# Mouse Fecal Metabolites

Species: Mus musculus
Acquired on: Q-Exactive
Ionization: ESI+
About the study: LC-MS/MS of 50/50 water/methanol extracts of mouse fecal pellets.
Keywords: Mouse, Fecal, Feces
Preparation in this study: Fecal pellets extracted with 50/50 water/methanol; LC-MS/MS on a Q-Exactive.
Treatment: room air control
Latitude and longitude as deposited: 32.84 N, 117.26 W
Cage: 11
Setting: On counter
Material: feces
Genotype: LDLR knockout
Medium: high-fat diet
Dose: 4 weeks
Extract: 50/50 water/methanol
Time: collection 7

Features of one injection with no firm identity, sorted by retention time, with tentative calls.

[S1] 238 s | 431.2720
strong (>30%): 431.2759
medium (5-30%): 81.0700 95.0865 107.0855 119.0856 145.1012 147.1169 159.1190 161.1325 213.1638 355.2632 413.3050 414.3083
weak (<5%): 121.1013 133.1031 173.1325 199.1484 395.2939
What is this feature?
Mass differences fit HCl to 395.2939. By mass alone: 173.1325 C13H17+, 161.1325 C12H17+, 147.1169 C11H15+, 145.1012 C11H13+, 121.1013 C9H13+, 119.0856 C9H11+, 107.0855 C8H11+, 95.0865 C7H11+, 81.0700 C6H9+.

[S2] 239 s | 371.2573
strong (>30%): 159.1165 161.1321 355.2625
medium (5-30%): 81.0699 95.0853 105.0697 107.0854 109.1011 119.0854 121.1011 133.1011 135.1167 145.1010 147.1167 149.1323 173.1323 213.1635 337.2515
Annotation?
The ion is C24H35O3+. (p = 0.96).
Structure candidates for C24H38O5 [M+H-2H2O]+, most likely first: CC(CCC(=O)O)C1CCC2C3C(O)C(=O)C4CC(O)CCC4(C)C3CCC12C (0.10); other (0.90)
Peak formulas, by exact mass: 213.1635 C16H21+; 173.1323 C13H17+; 161.1321 C12H17+; 159.1165 C12H15+; 149.1323 C11H17+; 147.1167 C11H15+; 145.1010 C11H13+; 135.1167 C10H15+; 133.1011 C10H13+; 121.1011 C9H13+; 119.0854 C9H11+; 109.1011 C8H13+; 107.0854 C8H11+; 105.0697 C8H9+; 95.0853 C7H11+; 81.0699 C6H9+

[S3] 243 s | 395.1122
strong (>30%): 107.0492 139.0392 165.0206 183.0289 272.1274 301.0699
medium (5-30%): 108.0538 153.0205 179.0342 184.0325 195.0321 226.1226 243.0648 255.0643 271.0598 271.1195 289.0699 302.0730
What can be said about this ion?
C22H19O7+; most likely C22H18O7 as [M+H]+. No structure assigned. Class: Diarylheptanoids. (p = 0.97).
Structure candidates for C22H18O7 [M+H]+, most likely first: O=C1c2c(O)cc(O)c(Cc3ccccc3O)c2OC(c2ccc(O)cc2)C1O (in silico) (0.11); Gericudranin E, O=C1c2c(cc(O)c(Cc3ccc(O)cc3)c2O)OC(c2ccc(O)cc2)C1O (0.04); O=C1c2c(cc(O)c(Cc3ccccc3O)c2O)OC(c2ccc(O)cc2)C1O (in silico) (0.03); other (0.82)
Peak formulas, by exact mass: 301.0699 C16H13O6+ (loss of C6H6O); 289.0699 C15H13O6+; 271.0598 C15H11O5+; 255.0643 C15H11O4+; 243.0648 C14H11O4+; 183.0289 C8H7O5+; 179.0342 C9H7O4+; 139.0392 C7H7O3+; 107.0492 C7H7O+

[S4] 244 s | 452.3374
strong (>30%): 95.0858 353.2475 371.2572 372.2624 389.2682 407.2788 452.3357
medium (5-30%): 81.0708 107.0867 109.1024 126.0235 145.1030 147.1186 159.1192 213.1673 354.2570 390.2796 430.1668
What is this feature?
C26H46NO5+; most likely C26H42O5 as [M+NH4]+. No structure assigned. This scan alone may not settle the call. (p = 0.77).
Structure candidates for C26H42O5 [M+NH4]+, most likely first: CCOC(=O)CCC(C)C1CCC2C3C(O)CC4CC(O)CCC4(C)C3CC(=O)C12C (in silico) (0.12); CCOC(=O)CCC(C)C1CCC2C3C(=O)C(O)C4CC(O)CCC4(C)C3CCC12C (in silico) (0.03); other (0.85)
Peak formulas, by exact mass: 452.3357 C26H46NO5+ (precursor); 407.2788 C24H39O5+ (loss of C2H7N); 389.2682 C24H37O4+ (loss of C2H9NO); 371.2572 C24H35O3+ (loss of C2H11NO2); 354.2570 C24H34O2+•; 353.2475 C24H33O2+ (loss of C2H13NO3); 95.0858 C7H11+; 81.0708 C6H9+

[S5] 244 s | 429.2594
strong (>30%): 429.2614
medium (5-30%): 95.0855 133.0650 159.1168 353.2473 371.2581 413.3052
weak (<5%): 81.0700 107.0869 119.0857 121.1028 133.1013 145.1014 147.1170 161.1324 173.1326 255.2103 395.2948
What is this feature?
C24H38NaO5+; most likely C24H38O5 as [M+Na]+. No structure assigned. Class: Steroids and steroid derivatives. (p = 0.99).
Structure candidates for C24H38O5 [M+Na]+, most likely first: 3alpha,6beta,7beta-Trihydroxy-5beta-chol-22-en-24-oic Acid, CC(C=CC(=O)O)C1CCC2C3C(O)C(O)C4CC(O)CCC4(C)C3CCC12C (0.09); 7-Ketodeoxycholic acid, CC(CCC(=O)O)C1CCC2C3C(=O)CC4CC(O)CCC4(C)C3CC(O)C12C (0.09); other (0.82)
Peak formulas, by exact mass: 429.2614 C24H38NaO5+ (precursor); 255.2103 C19H27+; 173.1326 C13H17+; 161.1324 C12H17+; 159.1168 C12H15+; 147.1170 C11H15+; 145.1014 C11H13+; 133.1013 C10H13+; 133.0650 C9H9O+; 119.0857 C9H11+; 95.0855 C7H11+; 81.0700 C6H9+

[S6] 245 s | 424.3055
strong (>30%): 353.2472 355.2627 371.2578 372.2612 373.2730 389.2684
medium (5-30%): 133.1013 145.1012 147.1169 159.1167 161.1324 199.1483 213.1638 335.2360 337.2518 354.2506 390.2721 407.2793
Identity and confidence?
C24H42NO5+; most likely C24H38O5 as [M+NH4]+. No structure assigned. (p = 1.00).
Structure candidates for C24H38O5 [M+NH4]+, most likely first: 3-alpha-7-beta-12-keto, CC(CCC(=O)O)C1CCC2C3C(O)CC4CC(O)CCC4(C)C3CC(=O)C12C (0.30); 3alpha,9alpha-Dihydroxy-11-oxo-5beta-cholan-24-oic Acid, CC(CCC(=O)O)C1CCC2C3CCC4CC(O)CCC4(C)C3(O)C(=O)CC12C (0.09); CC(CCC(=O)O)C1CCC2C3OC(=O)CC4CC(O)CCC4(C)C3CCC12C (0.08); CC(CCC(=O)O)C1CCC2C3C(=O)C(O)C4CC(O)CCC4(C)C3CCC12C (0.04); CC(CCC(=O)O)C1CCC2C3CCC4CC(O)CC(=O)C4(C)C3CC(O)C12C (0.04); other (0.45)
Peak formulas, by exact mass: 407.2793 C24H39O5+ (loss of NH3); 389.2684 C24H37O4+ (loss of H2O + NH3); 371.2578 C24H35O3+ (loss of 2 H2O + NH3); 353.2472 C24H33O2+ (loss of H9NO3); 335.2360 C24H31O+ (loss of H11NO4); 213.1638 C16H21+; 199.1483 C15H19+; 161.1324 C12H17+; 159.1167 C12H15+; 147.1169 C11H15+; 145.1012 C11H13+; 133.1013 C10H13+

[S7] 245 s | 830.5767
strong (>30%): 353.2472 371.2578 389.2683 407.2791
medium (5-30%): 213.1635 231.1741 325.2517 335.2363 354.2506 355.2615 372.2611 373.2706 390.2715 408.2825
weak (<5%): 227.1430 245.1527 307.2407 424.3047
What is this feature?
[2M+NH4]+ of C24H38O5; probably 3-Dehydrocholic acid, CC(CCC(=O)O)C1CCC2C3C(O)CC4CC(=O)CCC4(C)C3CC(O)C12C or a near isomer. Class: Steroids and steroid derivatives. Another ion of the same compound would help confirm this. (p = 0.77).
Peak formulas, by exact mass: 407.2791 C24H39O5+; 389.2683 C24H37O4+; 371.2578 C24H35O3+; 355.2615 C24H35O2+; 353.2472 C24H33O2+; 335.2363 C24H31O+; 325.2517 C23H33O+; 307.2407 C23H31+; 245.1527 C16H21O2+; 231.1741 C16H23O+; 227.1430 C16H19O+; 213.1635 C16H21+

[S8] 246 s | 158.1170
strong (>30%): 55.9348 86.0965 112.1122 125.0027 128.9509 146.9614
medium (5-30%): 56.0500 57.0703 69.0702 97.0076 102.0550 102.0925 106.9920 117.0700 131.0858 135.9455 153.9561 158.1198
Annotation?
C8H16NO2+; most likely C8H15NO2 as [M+H]+. No structure assigned.
